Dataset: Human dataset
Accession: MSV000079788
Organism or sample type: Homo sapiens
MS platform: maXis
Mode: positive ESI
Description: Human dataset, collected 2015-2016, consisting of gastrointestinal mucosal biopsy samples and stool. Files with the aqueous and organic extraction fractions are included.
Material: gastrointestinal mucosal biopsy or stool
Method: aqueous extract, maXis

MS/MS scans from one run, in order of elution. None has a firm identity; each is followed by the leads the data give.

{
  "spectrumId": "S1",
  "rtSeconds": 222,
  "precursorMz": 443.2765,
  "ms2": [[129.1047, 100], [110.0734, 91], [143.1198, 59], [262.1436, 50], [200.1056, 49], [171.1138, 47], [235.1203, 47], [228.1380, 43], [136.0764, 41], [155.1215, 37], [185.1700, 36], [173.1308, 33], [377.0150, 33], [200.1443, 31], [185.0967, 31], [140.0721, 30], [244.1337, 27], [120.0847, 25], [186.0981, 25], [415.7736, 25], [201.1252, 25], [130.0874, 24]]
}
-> Low-mass fragments fit 136.0764 C8H10NO+. No formula scored well. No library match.

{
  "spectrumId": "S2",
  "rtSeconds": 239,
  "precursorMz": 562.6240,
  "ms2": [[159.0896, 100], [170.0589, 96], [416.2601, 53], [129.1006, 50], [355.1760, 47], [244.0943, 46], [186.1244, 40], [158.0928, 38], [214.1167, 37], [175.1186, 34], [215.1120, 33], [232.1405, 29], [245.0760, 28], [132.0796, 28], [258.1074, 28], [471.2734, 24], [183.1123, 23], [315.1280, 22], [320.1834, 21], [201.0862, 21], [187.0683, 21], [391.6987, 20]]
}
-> No formula scored well. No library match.

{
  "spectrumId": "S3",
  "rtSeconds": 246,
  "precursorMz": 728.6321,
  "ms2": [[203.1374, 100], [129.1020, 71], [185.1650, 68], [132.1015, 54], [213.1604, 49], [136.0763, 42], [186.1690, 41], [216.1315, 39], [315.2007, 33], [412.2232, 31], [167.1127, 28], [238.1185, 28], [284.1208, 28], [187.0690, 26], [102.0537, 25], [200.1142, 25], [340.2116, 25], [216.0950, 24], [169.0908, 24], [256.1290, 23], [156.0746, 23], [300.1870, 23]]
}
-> Low-mass fragments fit 136.0763 C8H10NO+, 102.0537 C4H8NO2+. No formula scored well. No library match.

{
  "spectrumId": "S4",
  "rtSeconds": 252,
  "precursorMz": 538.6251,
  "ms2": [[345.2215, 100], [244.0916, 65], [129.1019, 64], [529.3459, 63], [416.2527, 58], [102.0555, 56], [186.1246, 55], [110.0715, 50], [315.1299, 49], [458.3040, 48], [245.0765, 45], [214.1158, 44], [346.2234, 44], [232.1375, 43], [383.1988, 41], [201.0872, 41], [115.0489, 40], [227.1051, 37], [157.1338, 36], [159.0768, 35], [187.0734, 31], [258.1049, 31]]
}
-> Low-mass fragments fit 115.0489 C4H7N2O2+, 102.0555 C4H8NO2+. No formula scored well. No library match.

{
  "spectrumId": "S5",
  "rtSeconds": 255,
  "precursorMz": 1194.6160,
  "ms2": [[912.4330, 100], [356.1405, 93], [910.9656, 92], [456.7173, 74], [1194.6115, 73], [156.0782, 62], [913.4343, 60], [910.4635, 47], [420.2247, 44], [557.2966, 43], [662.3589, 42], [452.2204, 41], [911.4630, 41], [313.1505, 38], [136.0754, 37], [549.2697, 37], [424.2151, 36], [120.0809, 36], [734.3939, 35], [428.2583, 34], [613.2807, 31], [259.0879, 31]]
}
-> Ion C66H84N9O12+, likely [2M+NH4]+ of C33H40N4O6; structure open. This ion alone may not settle the call. (p = 0.87).
Fragment ions: 1194.6115 C66H84N9O12+ (precursor) | 136.0754 C8H10NO+

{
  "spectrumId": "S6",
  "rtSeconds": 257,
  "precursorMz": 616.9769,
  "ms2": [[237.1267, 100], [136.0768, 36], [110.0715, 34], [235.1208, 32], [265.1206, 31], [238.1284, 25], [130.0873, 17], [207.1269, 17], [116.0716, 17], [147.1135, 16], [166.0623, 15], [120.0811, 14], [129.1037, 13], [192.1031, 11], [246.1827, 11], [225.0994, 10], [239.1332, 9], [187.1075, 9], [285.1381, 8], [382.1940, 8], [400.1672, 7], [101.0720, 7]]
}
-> Low-mass fragments fit 116.0716 C5H10NO2+, 101.0720 C4H9N2O+. No formula scored well. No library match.

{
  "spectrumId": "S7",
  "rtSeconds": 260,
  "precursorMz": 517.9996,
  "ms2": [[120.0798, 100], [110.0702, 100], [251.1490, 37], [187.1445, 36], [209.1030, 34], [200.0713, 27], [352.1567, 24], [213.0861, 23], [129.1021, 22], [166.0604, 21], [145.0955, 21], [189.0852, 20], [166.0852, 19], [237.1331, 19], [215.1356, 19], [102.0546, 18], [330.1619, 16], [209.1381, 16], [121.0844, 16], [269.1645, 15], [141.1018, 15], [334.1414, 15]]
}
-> Low-mass fragments fit 145.0955 C6H13N2O2+, 102.0546 C4H8NO2+. No formula scored well. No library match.

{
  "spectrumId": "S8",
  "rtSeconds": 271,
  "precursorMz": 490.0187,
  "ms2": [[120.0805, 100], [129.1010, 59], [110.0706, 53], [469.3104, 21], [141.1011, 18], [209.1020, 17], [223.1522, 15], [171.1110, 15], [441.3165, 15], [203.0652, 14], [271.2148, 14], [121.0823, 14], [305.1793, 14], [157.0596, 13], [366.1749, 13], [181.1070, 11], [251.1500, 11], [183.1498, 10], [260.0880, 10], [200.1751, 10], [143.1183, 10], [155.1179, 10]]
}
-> Low-mass fragments fit 143.1183 C7H15N2O+. No formula scored well. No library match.

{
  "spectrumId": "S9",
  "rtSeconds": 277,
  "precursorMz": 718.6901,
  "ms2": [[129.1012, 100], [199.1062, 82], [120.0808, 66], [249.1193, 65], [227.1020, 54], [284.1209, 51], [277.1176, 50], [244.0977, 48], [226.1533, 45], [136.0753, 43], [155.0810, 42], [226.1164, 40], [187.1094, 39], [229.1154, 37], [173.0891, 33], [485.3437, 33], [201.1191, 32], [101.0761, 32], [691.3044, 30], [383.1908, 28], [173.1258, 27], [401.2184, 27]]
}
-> No formula scored well. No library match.

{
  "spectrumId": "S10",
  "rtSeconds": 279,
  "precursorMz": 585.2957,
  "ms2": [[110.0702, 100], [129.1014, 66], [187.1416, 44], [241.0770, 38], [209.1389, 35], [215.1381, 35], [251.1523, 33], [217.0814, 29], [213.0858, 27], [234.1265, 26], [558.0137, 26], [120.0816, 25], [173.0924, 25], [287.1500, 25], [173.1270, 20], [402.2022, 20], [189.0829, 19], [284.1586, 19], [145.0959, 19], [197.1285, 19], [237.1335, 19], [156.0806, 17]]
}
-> Low-mass fragments fit 156.0806 C11H10N+, 145.0959 C6H13N2O2+. No formula scored well. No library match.

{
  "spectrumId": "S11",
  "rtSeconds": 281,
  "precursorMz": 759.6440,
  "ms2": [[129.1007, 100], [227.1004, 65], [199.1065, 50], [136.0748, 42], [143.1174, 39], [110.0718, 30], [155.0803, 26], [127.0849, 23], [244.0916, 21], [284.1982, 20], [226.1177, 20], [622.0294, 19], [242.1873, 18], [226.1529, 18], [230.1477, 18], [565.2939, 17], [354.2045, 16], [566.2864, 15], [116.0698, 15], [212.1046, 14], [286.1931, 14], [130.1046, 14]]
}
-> Low-mass fragments fit 116.0698 C5H10NO2+. Tentative formulas, best first: C43H87N2O8+ 0.22. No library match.

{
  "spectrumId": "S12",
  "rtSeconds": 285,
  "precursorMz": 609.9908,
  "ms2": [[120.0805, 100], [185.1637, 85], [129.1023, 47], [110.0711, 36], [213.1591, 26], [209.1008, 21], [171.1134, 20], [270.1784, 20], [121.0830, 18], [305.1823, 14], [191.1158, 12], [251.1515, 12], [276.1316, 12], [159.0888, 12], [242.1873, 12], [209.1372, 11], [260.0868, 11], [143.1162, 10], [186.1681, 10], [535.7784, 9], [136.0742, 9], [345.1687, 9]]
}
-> No formula scored well. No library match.

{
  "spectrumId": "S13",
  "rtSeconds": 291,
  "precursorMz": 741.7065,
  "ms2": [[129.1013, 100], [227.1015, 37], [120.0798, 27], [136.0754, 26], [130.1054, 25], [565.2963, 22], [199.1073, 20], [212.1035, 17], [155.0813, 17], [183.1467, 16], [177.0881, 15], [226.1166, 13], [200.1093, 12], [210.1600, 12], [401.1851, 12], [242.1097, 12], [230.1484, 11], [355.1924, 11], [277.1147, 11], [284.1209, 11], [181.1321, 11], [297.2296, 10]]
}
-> Tentative formulas, best first: C45H93N2O5+ 0.20. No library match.

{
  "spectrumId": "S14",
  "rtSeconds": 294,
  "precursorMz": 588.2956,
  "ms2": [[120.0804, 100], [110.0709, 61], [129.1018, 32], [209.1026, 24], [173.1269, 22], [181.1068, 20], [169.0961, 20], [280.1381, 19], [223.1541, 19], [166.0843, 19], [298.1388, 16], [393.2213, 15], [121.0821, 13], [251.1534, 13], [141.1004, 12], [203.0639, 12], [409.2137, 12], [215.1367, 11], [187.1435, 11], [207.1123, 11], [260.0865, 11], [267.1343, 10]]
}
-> No formula scored well. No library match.

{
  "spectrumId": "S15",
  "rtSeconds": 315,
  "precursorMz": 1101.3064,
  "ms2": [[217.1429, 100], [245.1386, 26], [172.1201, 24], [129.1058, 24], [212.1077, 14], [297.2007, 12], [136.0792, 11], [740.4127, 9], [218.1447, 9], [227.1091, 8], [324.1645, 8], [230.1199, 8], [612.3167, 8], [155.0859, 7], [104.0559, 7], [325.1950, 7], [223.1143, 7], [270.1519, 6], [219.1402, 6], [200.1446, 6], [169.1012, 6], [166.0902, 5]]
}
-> Low-mass fragments fit 169.1012 C13H13+, 155.0859 C12H11+. No formula scored well. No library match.

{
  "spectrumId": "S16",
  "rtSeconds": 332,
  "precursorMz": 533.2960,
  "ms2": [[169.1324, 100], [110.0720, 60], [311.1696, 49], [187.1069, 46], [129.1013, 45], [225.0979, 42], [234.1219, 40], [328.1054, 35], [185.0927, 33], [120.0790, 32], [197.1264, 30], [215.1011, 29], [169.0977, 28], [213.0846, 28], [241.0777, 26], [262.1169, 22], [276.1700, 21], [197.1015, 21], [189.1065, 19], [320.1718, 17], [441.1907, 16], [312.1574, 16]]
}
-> No formula scored well. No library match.

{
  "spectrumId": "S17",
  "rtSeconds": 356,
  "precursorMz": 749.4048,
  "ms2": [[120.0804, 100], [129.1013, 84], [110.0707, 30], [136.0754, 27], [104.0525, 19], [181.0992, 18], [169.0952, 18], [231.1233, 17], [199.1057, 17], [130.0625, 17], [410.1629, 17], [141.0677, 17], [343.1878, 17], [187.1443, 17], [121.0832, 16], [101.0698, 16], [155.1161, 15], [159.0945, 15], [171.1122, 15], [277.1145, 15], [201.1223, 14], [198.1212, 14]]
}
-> Low-mass fragments fit 101.0698 C4H9N2O+. No formula scored well. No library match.

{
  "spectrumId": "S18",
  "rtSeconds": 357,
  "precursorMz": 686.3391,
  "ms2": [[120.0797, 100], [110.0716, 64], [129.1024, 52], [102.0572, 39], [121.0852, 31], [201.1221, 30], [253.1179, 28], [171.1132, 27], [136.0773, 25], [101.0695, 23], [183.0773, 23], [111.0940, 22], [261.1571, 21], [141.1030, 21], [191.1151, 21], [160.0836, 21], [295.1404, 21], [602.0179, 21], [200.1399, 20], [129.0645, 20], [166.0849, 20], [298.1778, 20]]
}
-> Low-mass fragments fit 141.1030 C7H13N2O+, 101.0695 C4H9N2O+. No formula scored well. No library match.

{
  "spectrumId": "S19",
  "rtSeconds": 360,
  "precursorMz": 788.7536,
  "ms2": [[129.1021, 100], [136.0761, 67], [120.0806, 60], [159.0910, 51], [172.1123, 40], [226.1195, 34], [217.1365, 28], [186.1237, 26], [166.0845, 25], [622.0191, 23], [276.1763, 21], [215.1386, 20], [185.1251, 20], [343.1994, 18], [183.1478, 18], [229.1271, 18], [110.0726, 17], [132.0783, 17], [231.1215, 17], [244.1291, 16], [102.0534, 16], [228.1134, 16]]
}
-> Low-mass fragments fit 172.1123 C12H14N+, 136.0761 C8H10NO+, 102.0534 C4H8NO2+. No formula scored well. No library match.

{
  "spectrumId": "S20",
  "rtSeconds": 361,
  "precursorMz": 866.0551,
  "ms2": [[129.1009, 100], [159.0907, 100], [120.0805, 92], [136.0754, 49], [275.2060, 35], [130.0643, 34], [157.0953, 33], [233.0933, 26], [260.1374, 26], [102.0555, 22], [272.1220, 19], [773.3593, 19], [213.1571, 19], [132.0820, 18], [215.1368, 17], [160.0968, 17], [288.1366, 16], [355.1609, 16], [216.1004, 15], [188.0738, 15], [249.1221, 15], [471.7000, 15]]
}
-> Low-mass fragments fit 102.0555 C4H8NO2+. No formula scored well. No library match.

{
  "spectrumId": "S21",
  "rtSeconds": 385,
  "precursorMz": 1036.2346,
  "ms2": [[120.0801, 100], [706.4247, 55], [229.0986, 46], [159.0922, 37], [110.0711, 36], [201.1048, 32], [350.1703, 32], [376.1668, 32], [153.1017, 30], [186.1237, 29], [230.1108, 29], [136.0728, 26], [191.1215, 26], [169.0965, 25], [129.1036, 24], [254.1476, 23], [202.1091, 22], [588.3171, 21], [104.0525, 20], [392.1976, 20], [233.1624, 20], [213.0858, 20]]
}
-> No formula scored well. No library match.

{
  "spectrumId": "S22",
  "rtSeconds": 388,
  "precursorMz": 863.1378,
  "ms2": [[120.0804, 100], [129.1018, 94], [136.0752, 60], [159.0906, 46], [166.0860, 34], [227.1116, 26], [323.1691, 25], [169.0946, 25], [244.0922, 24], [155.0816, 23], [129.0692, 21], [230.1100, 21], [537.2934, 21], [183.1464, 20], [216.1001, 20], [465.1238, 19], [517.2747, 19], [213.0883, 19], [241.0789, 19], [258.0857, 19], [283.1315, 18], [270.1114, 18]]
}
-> No formula scored well. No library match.
